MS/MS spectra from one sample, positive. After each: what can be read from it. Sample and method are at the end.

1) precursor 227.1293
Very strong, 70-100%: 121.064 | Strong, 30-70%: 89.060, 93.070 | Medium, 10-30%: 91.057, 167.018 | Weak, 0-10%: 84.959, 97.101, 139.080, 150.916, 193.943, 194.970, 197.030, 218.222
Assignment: The ion is C12H19O4+. A better scan would help confirm this. Observed at 987 s.

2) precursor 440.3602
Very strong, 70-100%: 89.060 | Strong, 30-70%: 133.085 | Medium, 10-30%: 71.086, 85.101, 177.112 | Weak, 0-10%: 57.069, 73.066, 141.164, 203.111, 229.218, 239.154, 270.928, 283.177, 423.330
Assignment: Tentatively CCCCCCCCCCOCCOCCOCCOCCOCCOCCO or a related isomer (C22H46O7, [M+NH4]+). Class: Organooxygen compounds. Observed at 992 s.
Structure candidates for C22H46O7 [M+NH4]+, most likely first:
CCCCCCCCCCOCCOCCOCCOCCOCCOCCO (0.63)
CC(C)CCCCCCCOCCOCCOCCOCCOCCOCCO (0.06)
not listed (0.31)
Peaks:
71.086 C5H11+
73.066 C4H9O+
85.101 C6H13+
89.060 C4H9O2+
133.085 C6H13O3+
141.164 C10H21+
177.112 C8H17O4+
423.330 C22H47O7+

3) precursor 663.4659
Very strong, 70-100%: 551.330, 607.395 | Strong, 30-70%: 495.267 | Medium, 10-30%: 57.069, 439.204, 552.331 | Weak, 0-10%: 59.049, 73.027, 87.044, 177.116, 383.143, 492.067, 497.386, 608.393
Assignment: No confident formula. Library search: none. Observed at 986 s.

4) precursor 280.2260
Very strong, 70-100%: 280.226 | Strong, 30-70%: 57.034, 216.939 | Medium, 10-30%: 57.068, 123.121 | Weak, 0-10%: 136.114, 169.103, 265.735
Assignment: The ion is C15H31NNaO2+. Another ion of the same compound would help confirm this. Observed at 992 s.

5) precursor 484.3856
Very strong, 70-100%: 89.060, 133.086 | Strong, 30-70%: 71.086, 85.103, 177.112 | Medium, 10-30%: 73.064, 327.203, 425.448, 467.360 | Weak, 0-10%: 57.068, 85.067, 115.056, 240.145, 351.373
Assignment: Tentatively CCCCCCCCCCOCCOCCOCCOCCOCCOCCOCCO or a related isomer (C24H50O8, [M+NH4]+). Class: Organooxygen compounds. Observed at 994 s.
Structure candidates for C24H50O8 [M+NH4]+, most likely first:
CCCCCCCCCCOCCOCCOCCOCCOCCOCCOCCO (0.65)
not listed (0.35)
Peaks:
71.086 C5H11+
73.064 C4H9O+
89.060 C4H9O2+
133.086 C6H13O3+
177.112 C8H17O4+
240.145 C9H22NO6+
327.203 C14H31O8+
467.360 C24H51O8+

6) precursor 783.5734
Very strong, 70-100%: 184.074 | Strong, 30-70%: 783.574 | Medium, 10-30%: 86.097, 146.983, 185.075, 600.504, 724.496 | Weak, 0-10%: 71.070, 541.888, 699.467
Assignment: Losses from the precursor: C3H9N to 724.496. No confident formula. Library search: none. Observed at 988 s.

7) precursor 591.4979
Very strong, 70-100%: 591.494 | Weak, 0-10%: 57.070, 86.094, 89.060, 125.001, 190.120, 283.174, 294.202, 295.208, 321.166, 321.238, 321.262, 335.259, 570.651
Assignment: No confident formula. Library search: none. Observed at 968 s.

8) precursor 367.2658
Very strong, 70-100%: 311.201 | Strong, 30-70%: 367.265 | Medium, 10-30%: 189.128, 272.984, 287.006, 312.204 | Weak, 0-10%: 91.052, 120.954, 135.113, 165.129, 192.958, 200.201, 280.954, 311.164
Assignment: Best ion formula, uncertain: C25H35O2+. A better scan would help confirm this. Observed at 986 s.
Peaks:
189.128 C13H17O+
311.201 C21H27O2+
367.265 C25H35O2+ (precursor)

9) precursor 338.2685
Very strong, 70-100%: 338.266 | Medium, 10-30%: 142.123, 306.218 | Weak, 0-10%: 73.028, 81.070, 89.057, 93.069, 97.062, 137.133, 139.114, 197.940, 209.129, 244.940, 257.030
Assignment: No confident formula. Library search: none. Observed at 972 s.

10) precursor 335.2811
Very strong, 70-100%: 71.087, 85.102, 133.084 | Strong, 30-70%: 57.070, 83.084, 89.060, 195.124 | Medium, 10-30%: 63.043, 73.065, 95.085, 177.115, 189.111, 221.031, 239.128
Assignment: The ion is C18H39O5+. Another ion of the same compound would help confirm this. Observed at 989 s.

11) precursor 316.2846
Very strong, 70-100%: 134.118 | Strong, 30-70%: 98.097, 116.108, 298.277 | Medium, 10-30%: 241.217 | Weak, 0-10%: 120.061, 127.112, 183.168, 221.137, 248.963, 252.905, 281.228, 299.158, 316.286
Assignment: Likely N,N-bis(2-hydroxypropyl)dodecanamide, CCCCCCCCCCCC(=O)N(CC(C)O)CC(C)O or a close isomer (C18H37NO3, [M+H]+). Observed at 973 s.
Structure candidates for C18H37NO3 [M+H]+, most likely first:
N,N-bis(2-hydroxypropyl)dodecanamide, CCCCCCCCCCCC(=O)N(CC(C)O)CC(C)O (0.75)
not listed (0.25)
Peaks:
98.097 C6H12N+
116.108 C6H14NO+
127.112 C8H15O+
134.118 C6H16NO2+
241.217 C15H29O2+
316.286 C18H38NO3+ (precursor)

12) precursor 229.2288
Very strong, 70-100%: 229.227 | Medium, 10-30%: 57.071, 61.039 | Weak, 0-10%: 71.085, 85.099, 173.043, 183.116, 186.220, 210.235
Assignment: The ion is C13H29N2O+. A better scan would help confirm this. Observed at 991 s.

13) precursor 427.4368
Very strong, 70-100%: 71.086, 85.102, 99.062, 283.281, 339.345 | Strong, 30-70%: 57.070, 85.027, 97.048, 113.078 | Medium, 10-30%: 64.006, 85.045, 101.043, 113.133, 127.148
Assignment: No confident formula. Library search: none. Observed at 978 s.

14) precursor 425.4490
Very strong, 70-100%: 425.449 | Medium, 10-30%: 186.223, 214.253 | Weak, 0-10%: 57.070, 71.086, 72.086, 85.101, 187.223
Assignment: Likely 1-dodecyl-3-tetradecylurea, CCCCCCCCCCCCCCNC(=O)NCCCCCCCCCCCC or a close isomer (C27H56N2O, [M+H]+). Class: Organic carbonic acids and derivatives. Observed at 984 s.
Structure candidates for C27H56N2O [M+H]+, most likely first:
1-dodecyl-3-tetradecylurea, CCCCCCCCCCCCCCNC(=O)NCCCCCCCCCCCC (0.74)
not listed (0.26)
Peaks:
71.086 C5H11+
85.101 C6H13+
186.223 C12H28N+
214.253 C14H32N+
425.449 C27H57N2O+ (precursor)

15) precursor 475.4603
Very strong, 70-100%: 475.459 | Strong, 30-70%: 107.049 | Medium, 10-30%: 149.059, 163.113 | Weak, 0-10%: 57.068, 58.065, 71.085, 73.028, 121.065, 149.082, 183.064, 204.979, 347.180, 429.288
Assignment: Best ion formula, uncertain: C29H60N2NaO+. Another ion of the same compound would help confirm this. Observed at 967 s.

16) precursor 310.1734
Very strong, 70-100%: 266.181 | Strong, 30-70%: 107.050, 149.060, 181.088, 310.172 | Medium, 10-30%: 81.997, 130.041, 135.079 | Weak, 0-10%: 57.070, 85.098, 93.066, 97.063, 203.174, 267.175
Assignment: No confident formula. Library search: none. Observed at 968 s.

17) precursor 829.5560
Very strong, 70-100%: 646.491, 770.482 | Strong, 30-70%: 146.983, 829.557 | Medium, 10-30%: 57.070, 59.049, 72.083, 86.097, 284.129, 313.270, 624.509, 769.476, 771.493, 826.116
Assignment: Best ion formula, uncertain: C46H80NNaO8P+. What was isolated is the M+1 isotope of that ion. Observed at 978 s.

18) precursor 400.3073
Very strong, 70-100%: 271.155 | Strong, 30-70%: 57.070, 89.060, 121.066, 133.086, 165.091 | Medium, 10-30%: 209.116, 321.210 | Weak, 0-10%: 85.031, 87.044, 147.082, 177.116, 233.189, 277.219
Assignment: [M+NH4]+ of C22H38O5, probably Triton X-45(n=4), CC(C)(C)CC(C)(C)c1ccc(OCCOCCOCCOCCO)cc1. Class: Benzene and substituted derivatives. Observed at 989 s.
Structure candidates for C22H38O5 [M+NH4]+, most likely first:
Triton X-45(n=4), CC(C)(C)CC(C)(C)c1ccc(OCCOCCOCCOCCO)cc1 (0.79)
not listed (0.21)
Peaks:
57.070 C4H9+ (*C(C)(C)C)
165.091 C10H13O2+
271.155 C14H23O5+ (*c1ccc(OCCOCCOCCOCCO)cc1)

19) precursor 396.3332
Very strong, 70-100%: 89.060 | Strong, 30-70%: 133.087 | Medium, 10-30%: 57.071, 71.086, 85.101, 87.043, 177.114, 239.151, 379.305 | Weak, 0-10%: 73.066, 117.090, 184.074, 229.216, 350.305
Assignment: Tentatively 2-[2-[2-[2-(2-decoxyethoxy)ethoxy]ethoxy]ethoxy]ethanol, CCCCCCCCCCOCCOCCOCCOCCOCCO or a related isomer (C20H42O6, [M+NH4]+). Observed at 990 s.
Structure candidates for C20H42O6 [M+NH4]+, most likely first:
2-[2-[2-[2-(2-decoxyethoxy)ethoxy]ethoxy]ethoxy]ethanol, CCCCCCCCCCOCCOCCOCCOCCOCCO (0.51)
CCCCC(C)CCCCOCCOCCOCCOCCOCCO (0.06)
CCCCCCC(C)CCOCCOCCOCCOCCOCCO (0.05)
CC(C)CCCCCCCOCCOCCOCCOCCOCCO (0.04)
CCCCCC(C)CCCOCCOCCOCCOCCOCCO (0.04)
not listed (0.30)
Peaks:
71.086 C5H11+
85.101 C6H13+
87.043 C4H7O2+
89.060 C4H9O2+
117.090 C6H13O2+
133.087 C6H13O3+
379.305 C20H43O6+

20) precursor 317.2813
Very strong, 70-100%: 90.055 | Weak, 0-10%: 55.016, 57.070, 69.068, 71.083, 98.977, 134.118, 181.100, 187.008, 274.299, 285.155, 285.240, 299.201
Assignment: Best ion formula, uncertain: C17H37N2O3+. Class: Carboxylic acids and derivatives. Observed at 969 s.
Structure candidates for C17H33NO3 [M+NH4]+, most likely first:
Ala-C14:0, CCCCCCCCCCCCCC(=O)NC(C)C(=O)O (0.14)
not listed (0.86)
Peaks:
57.070 C4H9+
90.055 C3H8NO2+
134.118 C6H16NO2+

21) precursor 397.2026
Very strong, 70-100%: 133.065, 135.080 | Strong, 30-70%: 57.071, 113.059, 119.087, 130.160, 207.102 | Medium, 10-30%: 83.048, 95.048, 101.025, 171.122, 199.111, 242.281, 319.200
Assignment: Best ion formula, uncertain: C24H29O5+. Observed at 975 s.
Peaks:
57.071 C4H9+
113.059 C6H9O2+
133.065 C9H9O+
135.080 C9H11O+
207.102 C12H15O3+

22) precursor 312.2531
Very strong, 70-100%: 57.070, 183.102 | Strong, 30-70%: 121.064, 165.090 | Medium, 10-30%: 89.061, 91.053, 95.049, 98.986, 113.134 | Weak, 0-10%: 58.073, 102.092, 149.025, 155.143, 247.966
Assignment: The ion is C18H34NO3+. A better scan would help confirm this. Observed at 983 s.
Peaks:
57.070 C4H9+
95.049 C6H7O+
102.092 C5H12NO+
113.134 C8H17+
121.064 C8H9O+
155.143 C10H19O+
165.090 C10H13O2+
183.102 C10H15O3+

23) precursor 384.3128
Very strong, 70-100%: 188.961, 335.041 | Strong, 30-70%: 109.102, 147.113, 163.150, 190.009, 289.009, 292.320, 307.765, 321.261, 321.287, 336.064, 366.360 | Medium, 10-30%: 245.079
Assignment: The ion is C22H42NO4+. A better scan would help confirm this. Much of the strong signal is not assigned to this ion. Observed at 987 s.

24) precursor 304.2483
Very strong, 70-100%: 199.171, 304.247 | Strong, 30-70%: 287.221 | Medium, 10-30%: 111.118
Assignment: Losses from the precursor: NH3 to 287.221. No confident formula. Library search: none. Observed at 982 s.

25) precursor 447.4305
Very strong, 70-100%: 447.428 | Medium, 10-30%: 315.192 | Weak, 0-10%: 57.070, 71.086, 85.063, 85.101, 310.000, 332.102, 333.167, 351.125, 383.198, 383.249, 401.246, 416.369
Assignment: The ion is C27H56N2NaO+. Another ion of the same compound would help confirm this. Observed at 979 s.

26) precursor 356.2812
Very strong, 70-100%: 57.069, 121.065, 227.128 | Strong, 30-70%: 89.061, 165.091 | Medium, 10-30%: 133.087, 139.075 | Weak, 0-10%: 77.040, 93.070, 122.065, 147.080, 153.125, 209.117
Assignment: [M+NH4]+ of C20H34O4, probably CC(C)(C)CC(C)(C)c1ccc(OCCOCCOCCO)cc1. Class: Benzene and substituted derivatives. Observed at 986 s.
Structure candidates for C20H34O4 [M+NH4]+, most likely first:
CC(C)(C)CC(C)(C)c1ccc(OCCOCCOCCO)cc1 (0.72)
not listed (0.28)
Peaks:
57.069 C4H9+ (*C(C)(C)C)
93.070 C7H9+
121.065 C8H9O+
139.075 C8H11O2+
147.080 C10H11O+
165.091 C10H13O2+
227.128 C12H19O4+ (*c1ccc(OCCOCCOCCO)cc1)

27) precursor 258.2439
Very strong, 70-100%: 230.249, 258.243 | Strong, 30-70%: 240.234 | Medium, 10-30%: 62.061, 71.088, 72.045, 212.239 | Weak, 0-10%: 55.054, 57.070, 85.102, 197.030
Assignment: C15H32NO2+; most likely C15H31NO2 as [M+H]+. No structure assigned. A better scan would help confirm this. Observed at 991 s.
Peaks:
57.070 C4H9+
72.045 C3H6NO+
85.102 C6H13+
230.249 C14H32NO+
258.243 C15H32NO2+ (precursor)

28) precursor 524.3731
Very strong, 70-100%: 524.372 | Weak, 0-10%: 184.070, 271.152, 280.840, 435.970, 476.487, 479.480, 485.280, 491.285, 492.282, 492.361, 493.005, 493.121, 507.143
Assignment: The ion is C26H55NO7P+. Observed at 975 s.

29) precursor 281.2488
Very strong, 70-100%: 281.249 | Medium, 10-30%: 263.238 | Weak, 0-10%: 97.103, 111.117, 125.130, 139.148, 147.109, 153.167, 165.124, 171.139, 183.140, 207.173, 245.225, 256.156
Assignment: A weak lead: FA 18:2, C18H32O2, [M+H]+. Observed at 974 s.
Peaks:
111.117 C8H15+
139.148 C10H19+
171.139 C10H19O2+
245.225 C18H29+
263.238 C18H31O+
281.249 C18H33O2+ (precursor)

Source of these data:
Organism or sample type: Mus musculus
Acquired on: 6545 Q-TOF LC/MS
Run details: latitude and longitude as deposited: 40.00 N, 83.02 W; treatment: ARDS, sham treatment; extract: chloroform-methanol-water (1:3:1); health: ARDS; material: bronchoalveolar lavage fluid
Dataset: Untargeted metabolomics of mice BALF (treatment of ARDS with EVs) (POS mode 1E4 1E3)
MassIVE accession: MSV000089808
